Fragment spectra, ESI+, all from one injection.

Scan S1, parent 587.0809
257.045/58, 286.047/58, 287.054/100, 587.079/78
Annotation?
Fragments: 287.054 C15H11O6+, 257.045 C14H9O5+. Best ion formula, uncertain: C30H19O13+. Confidence 0.82.
Chance of each structure for C30H18O13 [M+H]+: O=c1c(Oc2c(-c3ccc(O)c(O)c3)oc3cc(O)cc(O)c3c2=O)c(-c2ccc(O)c(O)c2)oc2cc(O)cc(O)c12 (37%); O=C1c2c(O)cc(O)cc2OC2(c3ccc(O)c(O)c3)OC12c1ccc(-c2oc3cc(O)cc(O)c3c(=O)c2O)cc1O (4%); not listed (59%)

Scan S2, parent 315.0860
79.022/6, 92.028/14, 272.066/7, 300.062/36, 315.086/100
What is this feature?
Likely formula C17H14O6 ([M+H]+, ion C17H15O6+). Confidence 0.78.

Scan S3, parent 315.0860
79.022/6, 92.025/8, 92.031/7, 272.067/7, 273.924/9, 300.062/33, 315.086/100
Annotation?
Likely formula C17H14O6 ([M+H]+, ion C17H15O6+). Likely class: Flavonoids. Confidence 0.79.

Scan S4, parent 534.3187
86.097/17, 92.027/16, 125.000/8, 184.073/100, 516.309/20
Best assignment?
Neutral losses: H2O to 516.309. Fragments: 516.309 C26H47NO7P+, 184.073 C5H15NO4P+. Tentatively the lipid PC 18:2 (C26H48NO8P, [M+H]+). Confidence 0.64.

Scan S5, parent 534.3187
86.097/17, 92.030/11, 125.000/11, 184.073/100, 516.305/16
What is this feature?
Assigned ions: 184.073 C5H15NO4P+, 86.097 C5H12N+. Tentatively the lipid PC 18:2 (C26H48NO8P, [M+H]+). Confidence 0.64.

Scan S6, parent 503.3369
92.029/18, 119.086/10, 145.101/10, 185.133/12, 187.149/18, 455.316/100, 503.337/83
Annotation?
Assigned ions: 455.316 C29H43O4+, 187.149 C14H19+, 185.133 C14H17+, 145.101 C11H13+. Best ion formula, uncertain: C30H47O6+. Confidence 0.53.
Chance of each structure for C30H48O7 [M+H-H2O]+: Platicodigenin, CC1(C)CCC2(C(=O)O)C(O)CC3(C)C(=CCC4C5(C)CC(O)C(O)C(CO)(CO)C5CCC43C)C2C1 (13%); not listed (87%)

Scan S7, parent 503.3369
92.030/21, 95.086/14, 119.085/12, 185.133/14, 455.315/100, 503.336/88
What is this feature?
Best ion formula, uncertain: C30H47O6+. Confidence 0.53.
Chance of each structure for C30H48O7 [M+H-H2O]+: Platicodigenin, CC1(C)CCC2(C(=O)O)C(O)CC3(C)C(=CCC4C5(C)CC(O)C(O)C(CO)(CO)C5CCC43C)C2C1 (13%); not listed (87%)

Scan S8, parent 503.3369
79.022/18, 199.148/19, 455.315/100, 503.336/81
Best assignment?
Peaks explained: 455.315 C29H43O4+, 199.148 C15H19+. Best ion formula, uncertain: C30H47O6+. Confidence 0.62.

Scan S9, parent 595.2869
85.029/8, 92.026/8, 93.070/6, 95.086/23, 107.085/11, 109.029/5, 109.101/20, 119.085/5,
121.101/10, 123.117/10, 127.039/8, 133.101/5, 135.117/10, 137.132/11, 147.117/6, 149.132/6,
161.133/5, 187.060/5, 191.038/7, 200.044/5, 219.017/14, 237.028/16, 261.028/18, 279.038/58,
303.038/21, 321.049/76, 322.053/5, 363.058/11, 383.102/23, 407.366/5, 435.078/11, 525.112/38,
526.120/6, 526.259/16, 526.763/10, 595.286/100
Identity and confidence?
Assigned ions: 137.132 C10H17+, 109.101 C8H13+, 107.085 C8H11+, 95.086 C7H11+. Likely formula C29H48O10 ([M+K]+, ion C29H48KO10+). Some main peaks are unassigned, so the spectrum may be mixed.

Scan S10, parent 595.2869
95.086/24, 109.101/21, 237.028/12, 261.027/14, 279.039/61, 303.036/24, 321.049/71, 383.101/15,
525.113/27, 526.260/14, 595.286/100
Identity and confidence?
Low-mass fragments fit 109.101 C8H13+, 95.086 C7H11+.

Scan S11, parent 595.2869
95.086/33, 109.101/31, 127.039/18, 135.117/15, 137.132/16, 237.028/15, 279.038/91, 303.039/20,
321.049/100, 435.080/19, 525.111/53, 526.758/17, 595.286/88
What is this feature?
Low-mass fragments fit 137.132 C10H17+, 135.117 C10H15+, 127.039 C6H7O3+, 109.101 C8H13+, 95.086 C7H11+.

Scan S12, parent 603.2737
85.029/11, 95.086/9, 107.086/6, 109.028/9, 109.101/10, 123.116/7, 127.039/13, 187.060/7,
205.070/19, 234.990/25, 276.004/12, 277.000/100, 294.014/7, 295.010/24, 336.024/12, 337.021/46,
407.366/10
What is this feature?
Low-mass fragments fit 127.039 C6H7O3+, 109.101 C8H13+, 109.028 C6H5O2+, 95.086 C7H11+, 85.029 C4H5O2+.

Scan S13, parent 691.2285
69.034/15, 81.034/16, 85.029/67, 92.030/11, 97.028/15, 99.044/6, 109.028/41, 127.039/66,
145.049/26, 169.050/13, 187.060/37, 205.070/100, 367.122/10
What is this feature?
Neutral losses: C12H20O10 to 367.122. Peaks explained: 205.070 C8H13O6+, 85.029 C4H5O2+. Best ion formula, uncertain: C26H43O21+. Confidence 0.89.

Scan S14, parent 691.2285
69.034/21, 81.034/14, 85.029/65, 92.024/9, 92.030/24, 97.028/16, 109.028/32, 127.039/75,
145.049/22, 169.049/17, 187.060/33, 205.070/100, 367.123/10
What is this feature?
Fragment formulas: 205.070 C8H13O6+, 127.039 C6H7O3+. Best ion formula, uncertain: C26H43O21+. Confidence 0.89.

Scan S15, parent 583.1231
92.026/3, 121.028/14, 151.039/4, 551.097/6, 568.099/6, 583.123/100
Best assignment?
Neutral losses: CH4O to 551.097. Fragment formulas: 551.097 C31H19O10+, 121.028 C7H5O2+. Likely formula C32H22O11 ([M+H]+, ion C32H23O11+). Likely class: Flavonoids. Confidence 0.77.
Chance of each structure for C32H22O11 [M+H]+: 5'-Methoxybilobetin, COc1cc(-c2cc(=O)c3c(O)cc(O)cc3o2)cc(-c2c(O)cc(O)c3c(=O)cc(-c4ccc(O)cc4)oc23)c1OC (43%); COc1ccc(-c2cc(=O)c3c(O)cc(O)c(-c4cc(-c5cc(=O)c6c(O)cc(O)cc6o5)ccc4O)c3o2)cc1OC (4%); not listed (53%)
